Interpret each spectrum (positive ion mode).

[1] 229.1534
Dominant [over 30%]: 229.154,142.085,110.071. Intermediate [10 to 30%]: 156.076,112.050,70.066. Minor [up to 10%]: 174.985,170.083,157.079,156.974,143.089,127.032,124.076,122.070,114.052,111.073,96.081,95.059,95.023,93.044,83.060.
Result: [M]+ of C11H21N2O3, probably Tmap, CC(C(=O)N1CCCC1C(=O)[O-])[N+](C)(C)C. (p = 0.76). RT 18 s.
Peak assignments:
  83.060 C4H7N2+
  95.059 C5H7N2+
  96.081 C6H10N+
  124.076 C7H10NO+
  142.085 C7H12NO2+ (loss of C4H9NO)
  229.154 precursor
Candidates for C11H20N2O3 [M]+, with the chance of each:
  0.76 Tmap, CC(C(=O)N1CCCC1C(=O)[O-])[N+](C)(C)C
  0.24 not listed

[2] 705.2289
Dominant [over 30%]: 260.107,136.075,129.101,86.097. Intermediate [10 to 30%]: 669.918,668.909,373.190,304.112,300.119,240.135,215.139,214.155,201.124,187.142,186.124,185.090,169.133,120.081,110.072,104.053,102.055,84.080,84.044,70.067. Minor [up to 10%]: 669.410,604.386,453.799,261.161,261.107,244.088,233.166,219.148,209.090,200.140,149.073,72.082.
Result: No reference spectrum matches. No confident formula. Fragments with one fitting formula: 102.055 C4H8NO2+, 86.097 C5H12N+, 84.080 C5H10N+, 84.044 C4H6NO+. Often a marker: 86.097 (leucine or isoleucine immonium), 84.080 (lysine or pipecolate immonium); isomers are possible. RT 242 s.

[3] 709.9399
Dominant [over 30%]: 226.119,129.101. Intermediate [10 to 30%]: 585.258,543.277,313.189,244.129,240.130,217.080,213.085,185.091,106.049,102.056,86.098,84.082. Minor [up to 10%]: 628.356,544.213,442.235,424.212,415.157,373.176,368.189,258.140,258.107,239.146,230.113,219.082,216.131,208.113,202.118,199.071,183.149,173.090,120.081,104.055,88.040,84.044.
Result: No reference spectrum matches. No confident formula. Fragments with one fitting formula: 106.049 C3H8NO3+, 84.082 C5H10N+, 84.044 C4H6NO+. Often a marker: 84.082 (lysine or pipecolate immonium); isomers are possible. RT 186 s.

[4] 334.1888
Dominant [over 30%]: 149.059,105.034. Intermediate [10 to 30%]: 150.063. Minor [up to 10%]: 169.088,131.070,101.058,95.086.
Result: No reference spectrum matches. No confident formula. Fragments with one fitting formula: 95.086 C7H11+. RT 257 s.

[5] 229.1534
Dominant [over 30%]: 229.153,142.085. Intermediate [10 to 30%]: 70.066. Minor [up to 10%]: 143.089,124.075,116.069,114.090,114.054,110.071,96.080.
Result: Tentatively Tmap, CC(C(=O)N1CCCC1C(=O)[O-])[N+](C)(C)C (C11H21N2O3, [M]+). (p = 0.68). RT 20 s.
Peak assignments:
  70.066 C4H8N+
  96.080 C6H10N+
  114.054 C5H8NO2+
  124.075 C7H10NO+
  142.085 C7H12NO2+ (loss of C4H9NO)
  229.153 precursor
Candidates, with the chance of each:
  0.68 Tmap, CC(C(=O)N1CCCC1C(=O)[O-])[N+](C)(C)C as [M]+
  0.03 C[N+](C)(C)CCC(=O)N1CCCC1C(=O)O as [M]+ (in silico)
  0.29 not listed

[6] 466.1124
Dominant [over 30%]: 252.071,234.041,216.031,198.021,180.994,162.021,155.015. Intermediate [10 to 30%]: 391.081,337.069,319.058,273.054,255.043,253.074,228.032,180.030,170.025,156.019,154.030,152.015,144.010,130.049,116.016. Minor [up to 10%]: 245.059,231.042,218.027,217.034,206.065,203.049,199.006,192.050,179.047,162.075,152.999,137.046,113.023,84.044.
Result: Likely formula C16H23N3O11S ([M+H]+, ion C16H24N3O11S+). Likely class: Carboxylic acids and derivatives. (p = 0.83). RT 22 s.
Peak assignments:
  84.044 C4H6NO+
  113.023 C5H5O3+
  116.016 C4H6NOS+
  130.049 C5H8NO3+
  144.010 C5H6NO2S+
  152.015 C7H6NOS+
  152.999 C7H5O2S+
  154.030 C7H8NOS+
  155.015 C7H7O2S+
  162.021 C5H8NO3S+
  162.075 C6H12NO4+
  170.025 C7H8NO2S+
  180.030 C8H6NO4+
  180.994 C8H5O3S+
  192.050 C6H10NO6+
  198.021 C8H8NO3S+
  206.065 C7H12NO6+
  216.031 C8H10NO4S+
  228.032 C9H10NO4S+
  234.041 C8H12NO5S+
  252.071 C8H14NO8+
  255.043 C10H11N2O4S+
  319.058 C11H15N2O7S+
  337.069 C11H17N2O8S+
  391.081 C14H19N2O9S+ (loss of C2H5NO2)

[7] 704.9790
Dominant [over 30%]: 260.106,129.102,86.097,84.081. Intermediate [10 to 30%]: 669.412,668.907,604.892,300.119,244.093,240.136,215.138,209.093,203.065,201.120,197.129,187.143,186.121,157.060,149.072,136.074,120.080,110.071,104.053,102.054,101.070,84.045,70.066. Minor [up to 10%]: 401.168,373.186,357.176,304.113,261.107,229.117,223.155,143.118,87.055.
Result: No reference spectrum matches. No confident formula. Fragments with one fitting formula: 102.054 C4H8NO2+, 101.070 C4H9N2O+, 87.055 C3H7N2O+, 86.097 C5H12N+, 84.081 C5H10N+, 70.066 C4H8N+. Often a marker: 86.097 (leucine or isoleucine immonium), 84.081 (lysine or pipecolate immonium); isomers are possible. RT 241 s.

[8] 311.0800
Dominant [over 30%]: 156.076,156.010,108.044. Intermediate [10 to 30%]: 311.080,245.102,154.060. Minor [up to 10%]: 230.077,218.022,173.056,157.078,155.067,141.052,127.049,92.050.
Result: [M+H]+ of C12H14N4O4S, probably Sulfadimethoxine, COc1cc(NS(=O)(=O)c2ccc(N)cc2)nc(OC)n1. Likely class: Benzene and substituted derivatives. (p = 0.79). RT 233 s.
Peak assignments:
  92.050 C6H6N+ from *c1ccc(N)cc1
  108.044 C6H6NO+
  154.060 C6H8N3O2+ from *Nc1cc(OC)nc(OC)n1
  156.010 C6H6NO2S+ from *S(=O)(=O)c1ccc(N)cc1
  156.076 C6H10N3O2+ from *Nc1cc(OC)nc(OC)n1
  218.022 C6H8N3O4S+ from *S(=O)(=O)Nc1cc(OC)nc(OC)n1
  245.102 C12H13N4O2+ (loss of H2O2S)
  311.080 precursor
Candidates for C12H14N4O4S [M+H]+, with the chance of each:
  0.79 Sulfadimethoxine, COc1cc(NS(=O)(=O)c2ccc(N)cc2)nc(OC)n1
  0.09 sulphamoprine, COc1cc(OC)nc(NS(=O)(=O)c2ccc(N)cc2)n1
  0.05 Sulfadoxine, COc1ncnc(NS(=O)(=O)c2ccc(N)cc2)c1OC
  0.07 not listed

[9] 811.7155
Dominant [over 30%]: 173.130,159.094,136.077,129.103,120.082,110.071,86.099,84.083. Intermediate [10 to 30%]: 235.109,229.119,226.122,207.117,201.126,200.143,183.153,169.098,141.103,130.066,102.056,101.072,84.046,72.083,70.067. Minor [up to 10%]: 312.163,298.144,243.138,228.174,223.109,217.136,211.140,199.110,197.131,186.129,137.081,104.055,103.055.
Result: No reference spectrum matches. No confident formula. Fragments with one fitting formula: 103.055 C8H7+, 101.072 C4H9N2O+. RT 343 s.

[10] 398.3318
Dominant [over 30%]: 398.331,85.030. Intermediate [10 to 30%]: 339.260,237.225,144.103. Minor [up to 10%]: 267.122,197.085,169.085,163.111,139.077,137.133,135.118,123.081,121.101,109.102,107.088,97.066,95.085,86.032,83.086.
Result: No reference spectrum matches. No confident formula. Losses from the precursor: C3H9N to 339.260. Fragments with one fitting formula: 121.101 C9H13+. RT 377 s.

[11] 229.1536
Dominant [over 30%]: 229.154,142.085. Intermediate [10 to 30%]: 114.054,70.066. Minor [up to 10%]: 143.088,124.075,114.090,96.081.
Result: Tentatively Tmap, CC(C(=O)N1CCCC1C(=O)[O-])[N+](C)(C)C (C11H21N2O3, [M]+). (p = 0.69). RT 23 s.
Peak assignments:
  96.081 C6H10N+
  114.054 C5H8NO2+
  114.090 C6H12NO+
  142.085 C7H12NO2+ (loss of C4H9NO)
  229.154 precursor
Candidates, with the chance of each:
  0.69 Tmap, CC(C(=O)N1CCCC1C(=O)[O-])[N+](C)(C)C as [M]+
  0.03 C[N+](C)(C)CCC(=O)N1CCCC1C(=O)O as [M]+ (in silico)
  0.28 not listed

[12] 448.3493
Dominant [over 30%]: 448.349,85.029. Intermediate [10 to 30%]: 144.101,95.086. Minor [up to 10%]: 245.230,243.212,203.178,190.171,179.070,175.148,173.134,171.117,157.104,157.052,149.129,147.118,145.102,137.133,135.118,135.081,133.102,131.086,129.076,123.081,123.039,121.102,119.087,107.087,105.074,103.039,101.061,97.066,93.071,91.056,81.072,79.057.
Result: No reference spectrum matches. No confident formula. Fragments with one fitting formula: 171.117 C13H15+, 137.133 C10H17+, 135.081 C9H11O+, 133.102 C10H13+, 131.086 C10H11+, 123.081 C8H11O+, 121.102 C9H13+, 103.039 C4H7O3+, 95.086 C7H11+. RT 389 s.

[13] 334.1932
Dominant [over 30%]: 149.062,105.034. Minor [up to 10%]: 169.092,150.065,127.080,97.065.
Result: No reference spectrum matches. Ranked ion formulas (unconfirmed): C18H28N3OS+, score 0.52. If right, neutral C18H27N3OS, [M+H]+. RT 331 s.

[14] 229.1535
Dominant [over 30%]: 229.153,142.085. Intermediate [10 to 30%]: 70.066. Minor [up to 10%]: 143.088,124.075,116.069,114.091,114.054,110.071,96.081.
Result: Tentatively Tmap, CC(C(=O)N1CCCC1C(=O)[O-])[N+](C)(C)C (C11H21N2O3, [M]+). (p = 0.68). RT 20 s.
Peak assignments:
  70.066 C4H8N+
  96.081 C6H10N+
  114.054 C5H8NO2+
  114.091 C6H12NO+
  124.075 C7H10NO+
  142.085 C7H12NO2+ (loss of C4H9NO)
  229.153 precursor
Candidates, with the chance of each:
  0.68 Tmap, CC(C(=O)N1CCCC1C(=O)[O-])[N+](C)(C)C as [M]+
  0.03 C[N+](C)(C)CCC(=O)N1CCCC1C(=O)O as [M]+ (in silico)
  0.29 not listed

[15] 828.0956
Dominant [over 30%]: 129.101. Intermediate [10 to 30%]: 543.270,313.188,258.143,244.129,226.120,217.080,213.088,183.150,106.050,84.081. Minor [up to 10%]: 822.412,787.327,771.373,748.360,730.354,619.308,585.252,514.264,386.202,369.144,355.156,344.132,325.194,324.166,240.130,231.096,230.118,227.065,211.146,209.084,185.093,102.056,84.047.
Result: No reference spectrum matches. No confident formula. Fragments with one fitting formula: 106.050 C3H8NO3+, 84.081 C5H10N+. Often a marker: 84.081 (lysine or pipecolate immonium); isomers are possible. RT 187 s.

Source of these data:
Species: Rattus sp.
Mass spectrometer: maXis
Preparation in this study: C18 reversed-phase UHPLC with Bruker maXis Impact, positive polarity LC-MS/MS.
Material: pelvic floor muscle
Data set: Rat Pelvic Floor Muscles Test Dataset Upload 2
